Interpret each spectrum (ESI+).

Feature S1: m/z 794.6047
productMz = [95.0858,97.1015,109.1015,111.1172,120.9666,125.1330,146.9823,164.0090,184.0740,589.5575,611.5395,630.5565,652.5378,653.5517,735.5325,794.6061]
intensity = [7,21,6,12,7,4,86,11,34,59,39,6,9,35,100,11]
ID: A weak lead: PC O-36:2, C44H86NO7P, [M+Na]+. Observed at 1310 s.
Peaks:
  95.0858 C7H11+
  97.1015 C7H13+
  109.1015 C8H13+
  111.1172 C8H15+
  125.1330 C9H17+
  146.9823 C2H5NaO4P+
  164.0090 C2H8NNaO4P+
  589.5575 C39H73O3+
  611.5395 C39H72NaO3+ loss of C5H14NO4P
  735.5325 C41H77NaO7P+ loss of C3H9N
  794.6061 precursor

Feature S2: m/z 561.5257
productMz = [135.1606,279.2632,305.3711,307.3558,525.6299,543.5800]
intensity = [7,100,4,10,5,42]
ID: Best ion formula, uncertain: C37H69O3+. This scan alone may not settle the call. Some main peaks are unassigned, so the spectrum may be mixed. Observed at 1315 s.

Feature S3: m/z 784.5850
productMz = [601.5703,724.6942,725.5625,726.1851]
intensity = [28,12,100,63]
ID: Best ion formula, uncertain: C42H84NNaO8P+. This scan alone may not settle the call. Observed at 1325 s.

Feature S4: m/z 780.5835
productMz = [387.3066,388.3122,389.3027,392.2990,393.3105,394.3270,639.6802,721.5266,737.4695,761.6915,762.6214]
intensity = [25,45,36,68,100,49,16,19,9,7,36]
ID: Best ion formula, uncertain: C45H81NO7P+. The selected precursor is its M+2 isotope peak. Observed at 1326 s.

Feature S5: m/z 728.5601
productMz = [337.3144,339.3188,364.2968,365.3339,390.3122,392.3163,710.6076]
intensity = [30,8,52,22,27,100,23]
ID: Best ion formula, uncertain: C41H79NO7P+. This scan alone may not settle the call. Observed at 1334 s.

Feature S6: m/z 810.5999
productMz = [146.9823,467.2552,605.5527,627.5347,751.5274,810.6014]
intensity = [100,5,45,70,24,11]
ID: Best ion formula, uncertain: C44H86NNaO8P+. This scan alone may not settle the call. Observed at 1337 s.
Peaks:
  146.9823 C2H5NaO4P+
  467.2552 C23H41NaO6P+
  605.5527 C39H73O4+
  627.5347 C39H72NaO4+ loss of C5H14NO4P
  751.5274 C41H77NaO8P+ loss of C3H9N
  810.6014 precursor

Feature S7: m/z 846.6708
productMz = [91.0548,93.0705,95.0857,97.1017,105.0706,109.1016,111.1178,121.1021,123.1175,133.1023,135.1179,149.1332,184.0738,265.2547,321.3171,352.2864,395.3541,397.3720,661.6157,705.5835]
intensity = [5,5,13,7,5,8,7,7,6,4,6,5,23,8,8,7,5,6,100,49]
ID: Low-mass fragments fit 123.1175 C9H15+, 121.1021 C9H13+, 109.1016 C8H13+, 105.0706 C8H9+, 97.1017 C7H13+, 95.0857 C7H11+. Formula: undetermined. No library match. Observed at 1337 s.

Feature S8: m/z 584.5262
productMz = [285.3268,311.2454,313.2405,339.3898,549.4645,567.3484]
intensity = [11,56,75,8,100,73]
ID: Best ion formula, uncertain: C35H70NO5+. Some main peaks are unassigned, so the spectrum may be mixed. Observed at 1339 s.

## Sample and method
Organism: Homo sapiens
MS platform: LTQ Orbitrap Velos
Preparation in this study: Bligh-Dyer chloroform/methanol/water extraction with internal standards; reverse-phase CSH C18 LC-MS/MS on Velos Orbitrap, positive mode, 34 min gradient.
Study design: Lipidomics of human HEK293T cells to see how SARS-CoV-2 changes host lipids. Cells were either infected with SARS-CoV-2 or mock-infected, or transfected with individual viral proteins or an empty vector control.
Sample metadata: strain: HEK293T; material: cells; time: 48 h; treatment: viral protein NSP5 C145A mutant plasmid
Study: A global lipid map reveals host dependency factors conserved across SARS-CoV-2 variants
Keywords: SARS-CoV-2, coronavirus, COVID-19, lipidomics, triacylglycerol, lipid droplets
